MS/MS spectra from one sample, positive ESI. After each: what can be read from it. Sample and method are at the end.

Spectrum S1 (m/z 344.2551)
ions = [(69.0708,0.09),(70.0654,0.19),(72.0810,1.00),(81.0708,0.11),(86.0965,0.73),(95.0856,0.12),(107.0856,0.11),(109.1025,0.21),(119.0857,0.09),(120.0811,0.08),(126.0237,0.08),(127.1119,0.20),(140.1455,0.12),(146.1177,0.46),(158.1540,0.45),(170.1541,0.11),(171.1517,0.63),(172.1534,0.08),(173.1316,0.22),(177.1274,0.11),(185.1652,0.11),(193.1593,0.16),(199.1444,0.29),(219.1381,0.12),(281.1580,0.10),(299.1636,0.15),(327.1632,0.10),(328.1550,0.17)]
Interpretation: Ion C17H34N3O4+, likely [M+H]+ of C17H33N3O4; structure open. This scan alone may not settle the call. (p = 0.76). It comes off at 2.8 min.
Annotated peaks: 69.0708: C5H9+; 70.0654: C4H8N+; 72.0810: C4H10N+; 81.0708: C6H9+; 86.0965: C5H12N+; 95.0856: C7H11+; 107.0856: C8H11+; 119.0857: C9H11+; 120.0811: C8H10N+; 127.1119: C8H15O+; 146.1177: C7H16NO2+; 158.1540: C9H20NO+; 170.1541: C10H20NO+; 173.1316: C13H17+; 177.1274: C12H17O+; 185.1652: C10H21N2O+; 193.1593: C13H21O+; 199.1444: C10H19N2O2+; 219.1381: C14H19O2+

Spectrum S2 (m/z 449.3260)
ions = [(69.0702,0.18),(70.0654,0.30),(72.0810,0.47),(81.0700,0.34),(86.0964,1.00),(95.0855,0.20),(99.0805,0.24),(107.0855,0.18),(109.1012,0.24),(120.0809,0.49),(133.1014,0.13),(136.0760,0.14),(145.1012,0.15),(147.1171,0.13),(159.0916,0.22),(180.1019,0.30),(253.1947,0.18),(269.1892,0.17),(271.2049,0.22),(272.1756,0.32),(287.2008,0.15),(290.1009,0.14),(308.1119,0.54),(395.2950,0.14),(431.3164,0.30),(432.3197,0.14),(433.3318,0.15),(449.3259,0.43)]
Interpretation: Precursor loses H2O to 431.3164, 3 H2O to 395.2950. Low-mass fragments fit 159.0916 C10H11N2+, 147.1171 C11H15+, 145.1012 C11H13+, 136.0760 C8H10NO+, 133.1014 C10H13+, 120.0809 C8H10N+, 109.1012 C8H13+, 107.0855 C8H11+, 95.0855 C7H11+, 86.0964 C5H12N+, 81.0700 C6H9+, 72.0810 C4H10N+, 70.0654 C4H8N+, 69.0702 C5H9+. It comes off at 2.9 min.

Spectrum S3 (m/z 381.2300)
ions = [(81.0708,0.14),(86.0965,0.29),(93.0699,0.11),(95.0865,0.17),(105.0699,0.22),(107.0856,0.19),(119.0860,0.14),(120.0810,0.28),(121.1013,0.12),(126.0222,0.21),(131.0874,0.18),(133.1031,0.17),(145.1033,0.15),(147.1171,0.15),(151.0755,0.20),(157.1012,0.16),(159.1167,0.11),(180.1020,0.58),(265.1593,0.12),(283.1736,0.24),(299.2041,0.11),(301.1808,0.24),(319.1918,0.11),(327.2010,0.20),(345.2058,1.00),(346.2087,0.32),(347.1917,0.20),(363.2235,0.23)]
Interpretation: Low-mass fragments fit 159.1167 C12H15+, 157.1012 C12H13+, 147.1171 C11H15+, 121.1013 C9H13+, 120.0810 C8H10N+, 119.0860 C9H11+, 107.0856 C8H11+, 105.0699 C8H9+, 95.0865 C7H11+, 93.0699 C7H9+, 86.0965 C5H12N+, 81.0708 C6H9+. It comes off at 3.0 min.

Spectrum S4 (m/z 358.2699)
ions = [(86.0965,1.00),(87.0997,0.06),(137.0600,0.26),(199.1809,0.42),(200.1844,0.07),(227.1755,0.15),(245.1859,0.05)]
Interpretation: Ion C18H36N3O4+, likely [M+H]+ of C18H35N3O4; structure open. (p = 0.97). It comes off at 2.6 min.
Annotated peaks: 86.0965: C5H12N+; 137.0600: C8H9O2+; 199.1809: C11H23N2O+; 227.1755: C12H23N2O2+; 245.1859: C12H25N2O3+
Structure candidates for C18H35N3O4 [M+H]+, most likely first: Leu-leu-leu, CC(C)CC(N)C(=O)NC(CC(C)C)C(=O)NC(CC(C)C)C(=O)O 0.15; Ile-Ile-Ile, CCC(C)C(N)C(=O)NC(C(=O)NC(C(=O)O)C(C)CC)C(C)CC 0.04; not listed 0.81

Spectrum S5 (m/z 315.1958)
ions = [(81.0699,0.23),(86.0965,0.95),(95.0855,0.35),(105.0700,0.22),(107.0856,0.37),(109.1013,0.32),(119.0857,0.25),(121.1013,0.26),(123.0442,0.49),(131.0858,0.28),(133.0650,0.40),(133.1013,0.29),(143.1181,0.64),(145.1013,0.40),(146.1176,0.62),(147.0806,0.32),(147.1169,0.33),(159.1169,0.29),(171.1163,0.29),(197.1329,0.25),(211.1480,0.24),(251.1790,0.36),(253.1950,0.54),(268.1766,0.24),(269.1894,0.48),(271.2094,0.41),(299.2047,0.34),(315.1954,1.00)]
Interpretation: Precursor loses CH2O2 to 269.1894, CH2O2 + H2O to 251.1790. Low-mass fragments fit 171.1163 C13H15+, 159.1169 C12H15+, 147.1169 C11H15+, 145.1013 C11H13+, 133.1013 C10H13+, 131.0858 C10H11+, 121.1013 C9H13+, 119.0857 C9H11+, 109.1013 C8H13+, 107.0856 C8H11+, 105.0700 C8H9+, 95.0855 C7H11+, 86.0965 C5H12N+, 81.0699 C6H9+. It comes off at 2.8 min.

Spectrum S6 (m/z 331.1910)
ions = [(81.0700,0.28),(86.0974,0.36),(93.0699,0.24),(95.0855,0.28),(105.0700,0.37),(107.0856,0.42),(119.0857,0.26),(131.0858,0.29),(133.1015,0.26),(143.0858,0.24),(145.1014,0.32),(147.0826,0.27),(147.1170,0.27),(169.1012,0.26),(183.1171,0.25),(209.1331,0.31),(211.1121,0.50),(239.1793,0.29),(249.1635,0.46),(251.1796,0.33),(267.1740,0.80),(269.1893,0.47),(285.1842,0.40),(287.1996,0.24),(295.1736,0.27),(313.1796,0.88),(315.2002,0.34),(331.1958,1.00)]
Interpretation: Precursor loses H2O to 313.1796, CH2O2 + H2O to 267.1740. Low-mass fragments fit 169.1012 C13H13+, 147.1170 C11H15+, 145.1014 C11H13+, 143.0858 C11H11+, 133.1015 C10H13+, 131.0858 C10H11+, 119.0857 C9H11+, 107.0856 C8H11+, 105.0700 C8H9+, 95.0855 C7H11+, 93.0699 C7H9+, 86.0974 C5H12N+, 81.0700 C6H9+. It comes off at 2.7 min.

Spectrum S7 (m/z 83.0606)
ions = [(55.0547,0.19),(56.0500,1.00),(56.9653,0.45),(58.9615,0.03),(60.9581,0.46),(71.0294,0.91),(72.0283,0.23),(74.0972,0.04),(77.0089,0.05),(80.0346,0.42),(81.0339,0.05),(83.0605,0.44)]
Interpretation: Ion formula C4H7N2+; adduct and structure open. This scan alone may not settle the call. Some main peaks are unassigned, so the spectrum may be mixed. It comes off at 2.7 min.

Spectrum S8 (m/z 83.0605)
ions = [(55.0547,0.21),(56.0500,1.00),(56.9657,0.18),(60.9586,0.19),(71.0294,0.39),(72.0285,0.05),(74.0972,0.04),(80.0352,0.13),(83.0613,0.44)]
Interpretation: Ion formula C4H7N2+; adduct and structure open. This scan alone may not settle the call. It comes off at 3.0 min.

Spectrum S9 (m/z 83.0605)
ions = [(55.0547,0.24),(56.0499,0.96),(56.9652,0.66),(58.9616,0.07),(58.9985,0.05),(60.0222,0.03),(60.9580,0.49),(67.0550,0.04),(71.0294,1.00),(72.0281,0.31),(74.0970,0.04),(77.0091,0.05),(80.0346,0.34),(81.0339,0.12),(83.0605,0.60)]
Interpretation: Ion formula C4H7N2+; adduct and structure open. This scan alone may not settle the call. Some main peaks are unassigned, so the spectrum may be mixed. It comes off at 2.8 min.

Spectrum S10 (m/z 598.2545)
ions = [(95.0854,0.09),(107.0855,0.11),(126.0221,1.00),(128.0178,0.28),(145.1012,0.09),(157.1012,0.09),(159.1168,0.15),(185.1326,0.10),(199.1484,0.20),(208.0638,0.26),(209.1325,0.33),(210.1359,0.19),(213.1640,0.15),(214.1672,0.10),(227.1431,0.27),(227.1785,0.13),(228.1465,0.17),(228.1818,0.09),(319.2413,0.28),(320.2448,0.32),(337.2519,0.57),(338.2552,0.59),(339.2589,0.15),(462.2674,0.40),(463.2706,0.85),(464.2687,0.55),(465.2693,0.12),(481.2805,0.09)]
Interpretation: Low-mass fragments fit 159.1168 C12H15+, 157.1012 C12H13+, 145.1012 C11H13+, 107.0855 C8H11+, 95.0854 C7H11+. It comes off at 3.0 min.

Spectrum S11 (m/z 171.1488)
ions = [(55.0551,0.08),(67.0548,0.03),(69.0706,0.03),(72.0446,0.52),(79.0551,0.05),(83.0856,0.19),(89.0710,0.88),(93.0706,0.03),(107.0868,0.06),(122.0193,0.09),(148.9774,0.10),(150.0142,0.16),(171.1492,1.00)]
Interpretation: [M+H]+ of C9H18N2O; best candidate, uncertain: 3-Cyclohexyl-1,1-dimethylurea, CN(C)C(=O)NC1CCCCC1. (p = 0.62). It comes off at 3.0 min.
Annotated peaks: 55.0551: C4H7+; 72.0446: C3H6NO+; 79.0551: C6H7+; 83.0856: C6H11+; 89.0710: C3H9N2O+; 171.1492: precursor
Structure candidates for C9H18N2O [M+H]+, most likely first: 3-Cyclohexyl-1,1-dimethylurea, CN(C)C(=O)NC1CCCCC1 0.62; not listed 0.38

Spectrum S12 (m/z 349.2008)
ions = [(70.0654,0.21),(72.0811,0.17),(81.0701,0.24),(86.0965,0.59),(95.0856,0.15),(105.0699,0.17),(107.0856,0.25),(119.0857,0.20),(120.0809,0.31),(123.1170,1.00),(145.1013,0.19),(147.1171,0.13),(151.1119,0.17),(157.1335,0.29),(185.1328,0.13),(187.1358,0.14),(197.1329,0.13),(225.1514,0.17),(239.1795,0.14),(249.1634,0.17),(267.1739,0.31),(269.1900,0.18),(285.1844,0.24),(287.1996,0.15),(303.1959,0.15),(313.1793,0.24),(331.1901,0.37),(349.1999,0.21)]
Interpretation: Ranked ion formulas (unconfirmed): C21H25N4O+ 0.49. Precursor loses H2O to 331.1901, 2 H2O to 313.1793, CH2O2 to 303.1959, CH2O2 + H2O to 285.1844. Low-mass fragments fit 147.1171 C11H15+, 145.1013 C11H13+, 123.1170 C9H15+, 120.0809 C8H10N+, 119.0857 C9H11+, 107.0856 C8H11+, 105.0699 C8H9+, 95.0856 C7H11+, 86.0965 C5H12N+, 81.0701 C6H9+, 72.0811 C4H10N+, 70.0654 C4H8N+. It comes off at 2.7 min.

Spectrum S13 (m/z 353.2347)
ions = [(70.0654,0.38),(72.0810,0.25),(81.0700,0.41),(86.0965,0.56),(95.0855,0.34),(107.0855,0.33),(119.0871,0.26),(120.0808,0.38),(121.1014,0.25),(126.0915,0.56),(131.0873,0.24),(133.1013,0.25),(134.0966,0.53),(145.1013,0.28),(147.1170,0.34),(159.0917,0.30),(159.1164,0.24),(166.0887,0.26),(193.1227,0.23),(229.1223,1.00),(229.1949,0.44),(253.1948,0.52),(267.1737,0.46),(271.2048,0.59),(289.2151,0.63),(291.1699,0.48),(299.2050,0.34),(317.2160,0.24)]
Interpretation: Low-mass fragments fit 159.1164 C12H15+, 159.0917 C10H11N2+, 147.1170 C11H15+, 145.1013 C11H13+, 134.0966 C9H12N+, 133.1013 C10H13+, 121.1014 C9H13+, 120.0808 C8H10N+, 107.0855 C8H11+, 95.0855 C7H11+, 86.0965 C5H12N+, 81.0700 C6H9+, 72.0810 C4H10N+, 70.0654 C4H8N+. It comes off at 2.8 min.

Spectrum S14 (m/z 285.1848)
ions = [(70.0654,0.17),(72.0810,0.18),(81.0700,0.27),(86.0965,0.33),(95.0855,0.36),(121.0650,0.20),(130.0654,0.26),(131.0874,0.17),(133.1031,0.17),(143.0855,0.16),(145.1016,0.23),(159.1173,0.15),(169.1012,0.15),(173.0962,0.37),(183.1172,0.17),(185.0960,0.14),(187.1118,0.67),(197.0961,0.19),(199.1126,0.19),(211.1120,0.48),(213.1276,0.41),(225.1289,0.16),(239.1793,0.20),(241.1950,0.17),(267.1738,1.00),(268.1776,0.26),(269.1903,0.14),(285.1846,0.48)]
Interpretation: Precursor loses H2O to 267.1738, CO2 to 241.1950, CH2O2 to 239.1793. Low-mass fragments fit 169.1012 C13H13+, 159.1173 C12H15+, 145.1016 C11H13+, 143.0855 C11H11+, 95.0855 C7H11+, 86.0965 C5H12N+, 81.0700 C6H9+, 72.0810 C4H10N+, 70.0654 C4H8N+. It comes off at 2.8 min.

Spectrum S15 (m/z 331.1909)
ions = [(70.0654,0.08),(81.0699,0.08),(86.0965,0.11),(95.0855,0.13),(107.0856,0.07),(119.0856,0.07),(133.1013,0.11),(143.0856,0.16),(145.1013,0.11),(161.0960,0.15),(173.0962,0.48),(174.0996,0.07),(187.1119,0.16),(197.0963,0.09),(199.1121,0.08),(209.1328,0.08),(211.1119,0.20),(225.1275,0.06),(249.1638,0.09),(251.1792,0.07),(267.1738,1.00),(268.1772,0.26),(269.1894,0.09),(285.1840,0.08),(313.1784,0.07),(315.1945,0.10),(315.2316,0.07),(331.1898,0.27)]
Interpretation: Precursor loses CH2O2 + H2O to 267.1738. Low-mass fragments fit 145.1013 C11H13+, 143.0856 C11H11+, 133.1013 C10H13+, 119.0856 C9H11+, 107.0856 C8H11+, 95.0855 C7H11+, 86.0965 C5H12N+, 81.0699 C6H9+, 70.0654 C4H8N+. It comes off at 2.8 min.

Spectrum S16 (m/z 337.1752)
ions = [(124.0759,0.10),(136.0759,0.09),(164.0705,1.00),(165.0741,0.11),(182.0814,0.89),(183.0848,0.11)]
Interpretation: Ion C17H25N2O5+, likely [M+H]+ of C17H24N2O5; structure open. This scan alone may not settle the call. (p = 0.80). It comes off at 2.7 min.
Annotated peaks: 124.0759: C7H10NO+; 136.0759: C8H10NO+; 164.0705: C9H10NO2+; 182.0814: C9H12NO3+

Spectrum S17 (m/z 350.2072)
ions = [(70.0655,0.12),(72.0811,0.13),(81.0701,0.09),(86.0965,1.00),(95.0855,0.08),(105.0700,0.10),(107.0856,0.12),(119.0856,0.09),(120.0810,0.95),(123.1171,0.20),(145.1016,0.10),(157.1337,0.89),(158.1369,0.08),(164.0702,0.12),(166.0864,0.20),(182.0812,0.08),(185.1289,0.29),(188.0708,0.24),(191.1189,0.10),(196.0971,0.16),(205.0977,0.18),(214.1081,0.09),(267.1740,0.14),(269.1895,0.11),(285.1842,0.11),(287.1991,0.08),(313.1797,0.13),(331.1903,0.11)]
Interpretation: Ion C18H28N3O4+, likely [M+H]+ of C18H27N3O4; structure open. Likely class: Polypeptides. (p = 0.93). It comes off at 2.7 min.
Annotated peaks: 70.0655: C4H8N+; 72.0811: C4H10N+; 81.0701: C6H9+; 86.0965: C5H12N+; 95.0855: C7H11+; 105.0700: C8H9+; 107.0856: C8H11+; 119.0856: C9H11+; 120.0810: C8H10N+; 123.1171: C9H15+; 145.1016: C11H13+; 157.1337: C8H17N2O+; 164.0702: C9H10NO2+; 166.0864: C9H12NO2+; 182.0812: C9H12NO3+; 185.1289: C9H17N2O2+; 188.0708: C11H10NO2+; 191.1189: C11H15N2O+; 196.0971: C10H14NO3+; 205.0977: C11H13N2O2+; 214.1081: C10H16NO4+; 267.1740: C17H21N3+•; 269.1895: C17H23N3+•; 285.1842: C17H23N3O+•; 313.1797: C18H23N3O2+•; 331.1903: C18H25N3O3+•
Structure candidates for C18H27N3O4 [M+H]+, most likely first: Ala-Ile-Phe, CCC(C)C(NC(=O)C(C)N)C(=O)NC(Cc1ccccc1)C(=O)O 0.08; Leu-Ala-Phe, CC(C)CC(N)C(=O)NC(C)C(=O)NC(Cc1ccccc1)C(=O)O 0.05; not listed 0.87

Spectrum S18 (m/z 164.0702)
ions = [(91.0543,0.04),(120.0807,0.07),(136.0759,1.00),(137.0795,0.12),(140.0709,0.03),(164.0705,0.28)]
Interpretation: Tentatively Tyrosine, NC(Cc1ccc(O)cc1)C(=O)O or a related isomer (C9H11NO3, [M+H-H2O]+). This scan alone may not settle the call. (p = 0.52). It comes off at 2.9 min.
Annotated peaks: 91.0543: C7H7+; 120.0807: C8H10N+; 136.0759: C8H10NO+; 164.0705: precursor

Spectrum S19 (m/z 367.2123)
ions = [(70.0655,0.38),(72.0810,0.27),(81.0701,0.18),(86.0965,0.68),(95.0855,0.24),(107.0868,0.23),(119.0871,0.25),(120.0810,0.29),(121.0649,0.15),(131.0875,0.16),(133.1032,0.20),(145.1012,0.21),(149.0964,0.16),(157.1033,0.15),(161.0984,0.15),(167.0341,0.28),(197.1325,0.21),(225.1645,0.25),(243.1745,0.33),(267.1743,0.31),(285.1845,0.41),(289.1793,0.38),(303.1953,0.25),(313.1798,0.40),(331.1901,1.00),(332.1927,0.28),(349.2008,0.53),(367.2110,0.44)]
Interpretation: Ranked ion formulas (unconfirmed): C21H27N4O2+ 0.60. Top candidate: [M+H]+ of C21H26N4O2. Assuming C21H27N4O2+: peaks explained: 349.2008 C21H25N4O+, 331.1901 C21H23N4+, 285.1845 C19H25O2+, 267.1743 C19H23O+, 243.1745 C17H23O+, 225.1645 C17H21+, 197.1325 C15H17+, 149.0964 C10H13O+, 145.1012 C11H13+, 121.0649 C8H9O+, 120.0810 C8H10N+, 95.0855 C7H11+, 86.0965 C5H12N+, 81.0701 C6H9+, 72.0810 C4H10N+, 70.0655 C4H8N+. Precursor loses H2O to 349.2008, 2 H2O to 331.1901. It comes off at 2.7 min.

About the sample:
Organism or sample type: Mus musculus
Mass spectrometer: Q-Exactive
Study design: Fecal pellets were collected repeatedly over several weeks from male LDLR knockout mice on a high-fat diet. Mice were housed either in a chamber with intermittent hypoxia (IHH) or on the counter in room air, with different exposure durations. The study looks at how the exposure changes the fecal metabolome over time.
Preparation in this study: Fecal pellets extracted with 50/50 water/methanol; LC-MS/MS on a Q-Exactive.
Sample: material: feces; cage: 2; extract: 50/50 water/methanol; dose: 8 weeks; time: collection 4; treatment: intermittent hypoxia (IHH); genotype: LDLR knockout; setting: In chamber; latitude and longitude as deposited: 32.84 N, 117.26 W; medium: high-fat diet
Study: Mouse Fecal Metabolites
